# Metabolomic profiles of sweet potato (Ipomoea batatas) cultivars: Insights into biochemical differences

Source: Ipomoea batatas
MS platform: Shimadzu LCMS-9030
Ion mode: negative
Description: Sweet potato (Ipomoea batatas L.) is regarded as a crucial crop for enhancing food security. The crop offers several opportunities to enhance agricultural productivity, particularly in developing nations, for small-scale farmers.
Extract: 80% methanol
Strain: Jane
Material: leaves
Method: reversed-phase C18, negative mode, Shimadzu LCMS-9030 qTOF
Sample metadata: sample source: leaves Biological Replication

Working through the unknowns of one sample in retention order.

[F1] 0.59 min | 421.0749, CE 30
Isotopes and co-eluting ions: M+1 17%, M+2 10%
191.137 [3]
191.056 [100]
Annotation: Best ion formula, uncertain: C17H18NaO11-. This ion alone may not settle the call. (p = 0.67).
Annotated peaks: 191.056 C7H11O6-

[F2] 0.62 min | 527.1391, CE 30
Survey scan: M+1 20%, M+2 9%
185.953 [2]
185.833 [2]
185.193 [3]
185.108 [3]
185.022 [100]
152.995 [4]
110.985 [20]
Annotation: Formula candidates: C17H28N4O13P- (score 0.10, explains 76%).

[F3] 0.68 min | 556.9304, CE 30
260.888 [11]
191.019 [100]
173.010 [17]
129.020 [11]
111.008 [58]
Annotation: Fragments with one fitting formula: 129.020 C5H5O4-, 111.008 C5H3O3-.

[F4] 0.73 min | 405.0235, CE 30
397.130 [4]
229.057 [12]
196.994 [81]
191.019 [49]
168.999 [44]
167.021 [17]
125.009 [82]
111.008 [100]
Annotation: Fragments with one fitting formula: 111.008 C5H3O3-. Formula candidates: C15H14ClO11- (score 0.39, explains 88%).

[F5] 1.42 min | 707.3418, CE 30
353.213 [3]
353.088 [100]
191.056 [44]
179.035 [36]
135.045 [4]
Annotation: Formula candidates: C35H51N2O13- (score 0.09, explains 100%); C40H51O11- (score 0.08, explains 96%). The spectrum may be mixed.

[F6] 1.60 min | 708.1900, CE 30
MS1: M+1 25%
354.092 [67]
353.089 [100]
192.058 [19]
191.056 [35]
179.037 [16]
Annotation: The ion is C32H35O18-. The selected precursor is its M+1 isotope peak. (p = 0.93)

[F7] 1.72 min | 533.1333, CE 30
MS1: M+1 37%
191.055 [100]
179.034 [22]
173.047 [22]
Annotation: Ion C25H25O13-, likely [M-H]- of C25H26O13; structure open. (p = 0.99).
Annotated peaks: 179.034 C9H7O4-; 191.055 C7H11O6-

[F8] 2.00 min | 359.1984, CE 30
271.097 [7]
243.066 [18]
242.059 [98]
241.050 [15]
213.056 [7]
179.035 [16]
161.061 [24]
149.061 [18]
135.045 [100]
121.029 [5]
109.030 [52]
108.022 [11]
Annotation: Ion C20H27N2O4-, likely [M-H]- of C20H28N2O4; structure open. (p = 0.71) The spectrum may be mixed.
Annotated peaks: 108.022 C6H4O2-•; 109.030 C6H5O2-; 121.029 C7H5O2-; 135.045 C8H7O2-; 149.061 C9H9O2-; 161.061 C10H9O2- (loss of C10H18N2O2); 179.035 C9H7O4- (loss of C11H20N2); 213.056 C13H9O3- (loss of C7H18N2O); 242.059 C14H10O4-•; 243.066 C14H11O4- (loss of C6H16N2); 271.097 C16H15O4- (loss of C4H12N2)

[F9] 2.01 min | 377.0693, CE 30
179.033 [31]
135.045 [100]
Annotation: Best ion formula, uncertain: C18H15O9-. The selected precursor is its M+2 isotope peak. (p = 0.52)

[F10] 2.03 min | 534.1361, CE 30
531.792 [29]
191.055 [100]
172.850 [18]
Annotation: Ion C25H25O13-, likely [M-H]- of C25H26O13; structure open. The selected precursor is its M+1 isotope peak. (p = 0.70)

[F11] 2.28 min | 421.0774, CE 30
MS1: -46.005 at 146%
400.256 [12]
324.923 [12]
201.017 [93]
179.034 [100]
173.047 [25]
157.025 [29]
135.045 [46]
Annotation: Best ion formula, uncertain: C17H18NaO11-. This ion alone may not settle the call. (p = 0.74).
Annotated peaks: 135.045 C8H7O2-; 179.034 C9H7O4-; 201.017 C9H6NaO4-

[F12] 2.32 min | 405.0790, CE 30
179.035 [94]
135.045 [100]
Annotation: Best ion formula, uncertain: C17H18NaO10-. This ion alone may not settle the call. (p = 0.65).
Annotated peaks: 135.045 C8H7O2-; 179.035 C9H7O4-

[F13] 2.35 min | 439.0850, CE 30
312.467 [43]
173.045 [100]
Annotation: Tentatively O=C(O)c1cc(OC2OCC(O)C(O)C2OC2OCC(O)(CO)C2O)ccc1O or a related isomer (C17H22O12, [M+Na-2H]-). This ion alone may not settle the call. (p = 0.51).
Annotated peaks: 173.045 C7H9O5-

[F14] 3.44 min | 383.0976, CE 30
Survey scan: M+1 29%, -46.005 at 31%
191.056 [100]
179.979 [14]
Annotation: The ion is C17H19O10-. This scan alone may not settle the call. (p = 0.97).
Annotated peaks: 191.056 C7H11O6- (loss of C10H8O4)

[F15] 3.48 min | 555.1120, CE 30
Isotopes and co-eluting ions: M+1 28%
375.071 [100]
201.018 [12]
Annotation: Ion C25H24NaO13-, likely [M+Na-2H]- of C25H26O13; structure open. This ion alone may not settle the call. (p = 0.91)
